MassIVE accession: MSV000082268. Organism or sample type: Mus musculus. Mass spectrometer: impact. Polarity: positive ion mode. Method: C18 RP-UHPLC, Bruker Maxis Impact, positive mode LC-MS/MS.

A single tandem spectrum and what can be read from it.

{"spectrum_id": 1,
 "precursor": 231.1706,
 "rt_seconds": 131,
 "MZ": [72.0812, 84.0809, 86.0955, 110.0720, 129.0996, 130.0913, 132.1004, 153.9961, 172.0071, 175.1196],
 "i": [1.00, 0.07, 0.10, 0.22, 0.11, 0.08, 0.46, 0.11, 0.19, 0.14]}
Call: Assigned ions: 132.1004 C6H14NO2+, 86.0955 C5H12N+, 84.0809 C5H10N+, 72.0812 C4H10N+. Tentatively ValylIsoleucine, CCC(C)C(NC(=O)C(N)C(C)C)C(=O)O or a related isomer (C11H22N2O3, [M+H]+). Class: Carboxylic acids and derivatives.
Chance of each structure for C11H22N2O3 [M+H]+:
- Valylleucine, CC(C)CC(NC(=O)C(N)C(C)C)C(=O)O: 0.11
- ValylIsoleucine, CCC(C)C(NC(=O)C(N)C(C)C)C(=O)O: 0.05
- none of these: 0.84
